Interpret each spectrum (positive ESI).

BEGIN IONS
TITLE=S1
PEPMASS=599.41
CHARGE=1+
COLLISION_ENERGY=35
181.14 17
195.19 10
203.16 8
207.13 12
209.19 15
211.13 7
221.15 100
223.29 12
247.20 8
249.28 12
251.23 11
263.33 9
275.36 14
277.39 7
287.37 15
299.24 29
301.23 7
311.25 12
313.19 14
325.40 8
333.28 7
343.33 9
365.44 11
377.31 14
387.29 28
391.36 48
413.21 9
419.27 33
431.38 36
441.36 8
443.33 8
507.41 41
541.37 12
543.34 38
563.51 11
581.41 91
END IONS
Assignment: Best ion formula, uncertain: C40H55O4+. The call may need more than this one scan. Elutes at 3194 s.

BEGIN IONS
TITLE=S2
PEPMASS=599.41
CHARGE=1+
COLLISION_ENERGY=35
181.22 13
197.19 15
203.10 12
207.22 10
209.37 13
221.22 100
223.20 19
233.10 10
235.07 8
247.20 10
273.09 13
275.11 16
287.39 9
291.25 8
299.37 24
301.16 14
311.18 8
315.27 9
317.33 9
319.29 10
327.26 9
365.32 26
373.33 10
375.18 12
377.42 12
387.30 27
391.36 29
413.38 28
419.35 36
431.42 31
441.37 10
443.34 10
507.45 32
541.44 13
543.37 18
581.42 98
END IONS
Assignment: Best ion formula, uncertain: C40H55O4+. The call may need more than this one scan. Elutes at 3195 s.

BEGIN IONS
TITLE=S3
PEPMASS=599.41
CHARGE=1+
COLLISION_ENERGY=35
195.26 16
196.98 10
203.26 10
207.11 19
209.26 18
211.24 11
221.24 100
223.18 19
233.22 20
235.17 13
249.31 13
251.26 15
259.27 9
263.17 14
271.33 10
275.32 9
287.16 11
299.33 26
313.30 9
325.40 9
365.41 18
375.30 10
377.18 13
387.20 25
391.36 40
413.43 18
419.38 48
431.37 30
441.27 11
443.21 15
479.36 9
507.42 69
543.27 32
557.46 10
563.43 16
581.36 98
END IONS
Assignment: Best ion formula, uncertain: C40H55O4+. The call may need more than this one scan. Elutes at 3197 s.

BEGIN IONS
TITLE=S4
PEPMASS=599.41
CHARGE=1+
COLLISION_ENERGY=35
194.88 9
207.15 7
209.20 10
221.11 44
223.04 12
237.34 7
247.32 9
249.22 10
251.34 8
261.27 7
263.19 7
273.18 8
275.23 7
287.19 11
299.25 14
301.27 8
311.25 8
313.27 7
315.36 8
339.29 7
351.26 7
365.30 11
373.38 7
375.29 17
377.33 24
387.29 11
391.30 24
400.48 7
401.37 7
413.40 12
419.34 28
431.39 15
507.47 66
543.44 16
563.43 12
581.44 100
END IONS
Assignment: Best ion formula, uncertain: C40H55O4+. The call may need more than this one scan. Elutes at 3198 s.

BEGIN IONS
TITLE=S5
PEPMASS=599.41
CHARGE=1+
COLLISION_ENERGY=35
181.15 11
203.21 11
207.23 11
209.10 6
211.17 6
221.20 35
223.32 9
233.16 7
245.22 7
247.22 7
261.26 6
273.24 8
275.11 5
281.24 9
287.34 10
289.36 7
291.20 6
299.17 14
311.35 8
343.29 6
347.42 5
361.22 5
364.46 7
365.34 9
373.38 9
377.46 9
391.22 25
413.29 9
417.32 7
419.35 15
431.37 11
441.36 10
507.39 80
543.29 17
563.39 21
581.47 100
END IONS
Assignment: Best ion formula, uncertain: C40H55O4+. The call may need more than this one scan. Elutes at 3200 s.

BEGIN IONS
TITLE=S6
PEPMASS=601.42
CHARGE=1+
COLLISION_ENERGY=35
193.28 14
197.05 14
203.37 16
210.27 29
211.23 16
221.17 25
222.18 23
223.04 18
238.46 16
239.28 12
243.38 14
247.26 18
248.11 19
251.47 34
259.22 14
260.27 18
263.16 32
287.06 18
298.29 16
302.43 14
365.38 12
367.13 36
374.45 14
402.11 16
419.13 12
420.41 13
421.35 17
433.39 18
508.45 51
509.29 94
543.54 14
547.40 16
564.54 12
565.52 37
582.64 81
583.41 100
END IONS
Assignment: Best ion formula, uncertain: C40H57O4+. The call may need more than this one scan. Elutes at 3200 s.

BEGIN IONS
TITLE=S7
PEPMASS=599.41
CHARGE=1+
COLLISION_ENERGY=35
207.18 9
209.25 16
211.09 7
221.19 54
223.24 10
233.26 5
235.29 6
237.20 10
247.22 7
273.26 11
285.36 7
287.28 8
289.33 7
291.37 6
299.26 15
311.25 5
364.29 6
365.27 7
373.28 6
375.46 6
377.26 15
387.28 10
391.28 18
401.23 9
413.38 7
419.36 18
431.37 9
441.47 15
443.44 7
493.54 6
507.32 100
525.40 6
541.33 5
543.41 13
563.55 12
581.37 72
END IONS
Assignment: Best ion formula, uncertain: C40H55O4+. The call may need more than this one scan. Elutes at 3202 s.

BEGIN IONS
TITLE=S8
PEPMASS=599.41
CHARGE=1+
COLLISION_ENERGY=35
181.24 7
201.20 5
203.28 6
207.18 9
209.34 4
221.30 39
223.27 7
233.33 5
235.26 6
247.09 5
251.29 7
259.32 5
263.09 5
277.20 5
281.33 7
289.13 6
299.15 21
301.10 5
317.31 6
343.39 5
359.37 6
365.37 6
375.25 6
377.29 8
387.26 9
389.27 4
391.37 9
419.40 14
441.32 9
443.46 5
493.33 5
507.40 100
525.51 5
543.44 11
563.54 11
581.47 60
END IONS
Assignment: Best ion formula, uncertain: C40H55O4+. The call may need more than this one scan. Elutes at 3203 s.

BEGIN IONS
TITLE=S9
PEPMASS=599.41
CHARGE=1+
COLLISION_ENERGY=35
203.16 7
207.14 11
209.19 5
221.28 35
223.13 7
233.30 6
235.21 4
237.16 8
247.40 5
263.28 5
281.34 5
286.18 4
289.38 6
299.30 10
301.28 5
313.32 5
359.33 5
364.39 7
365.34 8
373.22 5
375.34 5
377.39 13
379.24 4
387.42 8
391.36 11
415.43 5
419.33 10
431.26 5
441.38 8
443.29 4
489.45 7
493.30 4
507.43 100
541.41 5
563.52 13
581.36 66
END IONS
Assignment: Best ion formula, uncertain: C40H55O4+. The call may need more than this one scan. Elutes at 3205 s.

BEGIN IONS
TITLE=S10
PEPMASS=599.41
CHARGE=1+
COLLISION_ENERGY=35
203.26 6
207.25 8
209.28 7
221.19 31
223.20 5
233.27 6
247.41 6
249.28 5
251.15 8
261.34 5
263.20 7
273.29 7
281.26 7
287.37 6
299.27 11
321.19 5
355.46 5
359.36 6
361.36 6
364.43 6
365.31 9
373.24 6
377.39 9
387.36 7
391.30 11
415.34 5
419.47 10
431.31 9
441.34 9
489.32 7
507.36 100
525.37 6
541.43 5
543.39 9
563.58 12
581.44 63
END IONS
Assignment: Best ion formula, uncertain: C40H55O4+. The call may need more than this one scan. Elutes at 3206 s.

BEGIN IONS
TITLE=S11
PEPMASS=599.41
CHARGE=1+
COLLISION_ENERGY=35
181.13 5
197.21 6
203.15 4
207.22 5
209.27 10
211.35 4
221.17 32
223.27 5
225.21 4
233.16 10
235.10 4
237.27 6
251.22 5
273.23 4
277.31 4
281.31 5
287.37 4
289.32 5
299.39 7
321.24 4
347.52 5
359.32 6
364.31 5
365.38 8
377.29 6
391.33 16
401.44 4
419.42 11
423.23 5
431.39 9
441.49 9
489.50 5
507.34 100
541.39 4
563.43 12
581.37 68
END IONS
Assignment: Best ion formula, uncertain: C40H55O4+. The call may need more than this one scan. Elutes at 3208 s.

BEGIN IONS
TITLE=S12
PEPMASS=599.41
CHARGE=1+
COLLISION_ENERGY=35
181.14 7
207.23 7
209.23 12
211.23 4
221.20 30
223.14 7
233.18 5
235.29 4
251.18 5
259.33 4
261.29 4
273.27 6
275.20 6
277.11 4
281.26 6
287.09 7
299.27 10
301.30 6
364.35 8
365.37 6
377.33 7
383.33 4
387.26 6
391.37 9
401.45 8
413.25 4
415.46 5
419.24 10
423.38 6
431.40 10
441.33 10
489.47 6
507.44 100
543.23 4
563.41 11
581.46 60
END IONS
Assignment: Best ion formula, uncertain: C40H55O4+. The call may need more than this one scan. Elutes at 3209 s.

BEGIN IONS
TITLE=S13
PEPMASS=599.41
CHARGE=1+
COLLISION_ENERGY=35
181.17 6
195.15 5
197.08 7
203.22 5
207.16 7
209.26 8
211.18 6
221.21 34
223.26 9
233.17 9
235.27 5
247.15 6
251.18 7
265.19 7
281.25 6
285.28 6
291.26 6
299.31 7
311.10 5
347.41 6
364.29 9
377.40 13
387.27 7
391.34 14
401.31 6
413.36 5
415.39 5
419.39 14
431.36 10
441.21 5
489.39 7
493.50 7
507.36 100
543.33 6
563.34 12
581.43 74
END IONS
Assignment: Best ion formula, uncertain: C40H55O4+. The call may need more than this one scan. Elutes at 3211 s.

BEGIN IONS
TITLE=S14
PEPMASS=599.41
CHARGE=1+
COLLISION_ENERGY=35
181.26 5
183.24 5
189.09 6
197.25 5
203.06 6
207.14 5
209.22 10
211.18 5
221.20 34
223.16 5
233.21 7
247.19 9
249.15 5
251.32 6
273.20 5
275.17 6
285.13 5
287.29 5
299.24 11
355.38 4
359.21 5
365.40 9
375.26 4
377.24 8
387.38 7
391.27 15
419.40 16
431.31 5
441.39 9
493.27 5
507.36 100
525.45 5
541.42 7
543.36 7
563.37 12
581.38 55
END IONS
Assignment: Best ion formula, uncertain: C40H55O4+. The call may need more than this one scan. Elutes at 3213 s.

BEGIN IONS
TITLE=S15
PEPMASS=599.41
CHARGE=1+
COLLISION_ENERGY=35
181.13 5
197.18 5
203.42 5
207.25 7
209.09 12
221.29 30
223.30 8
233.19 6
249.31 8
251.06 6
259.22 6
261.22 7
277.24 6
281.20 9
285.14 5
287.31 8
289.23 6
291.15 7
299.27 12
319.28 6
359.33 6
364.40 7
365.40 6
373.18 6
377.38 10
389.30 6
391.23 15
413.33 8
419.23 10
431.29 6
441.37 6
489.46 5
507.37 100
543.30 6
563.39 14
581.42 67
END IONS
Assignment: Best ion formula, uncertain: C40H55O4+. The call may need more than this one scan. Elutes at 3214 s.

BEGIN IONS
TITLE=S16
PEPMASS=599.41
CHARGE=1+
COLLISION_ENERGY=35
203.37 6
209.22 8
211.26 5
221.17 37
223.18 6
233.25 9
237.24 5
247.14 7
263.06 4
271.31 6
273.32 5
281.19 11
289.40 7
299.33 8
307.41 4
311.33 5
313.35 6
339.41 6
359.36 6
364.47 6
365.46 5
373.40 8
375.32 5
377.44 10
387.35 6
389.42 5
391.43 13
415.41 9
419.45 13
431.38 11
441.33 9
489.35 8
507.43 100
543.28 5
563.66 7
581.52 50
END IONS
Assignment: Best ion formula, uncertain: C40H55O4+. The call may need more than this one scan. Elutes at 3216 s.

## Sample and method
Study: Comparison of leaf metabolites among spinach varieties 2
Repository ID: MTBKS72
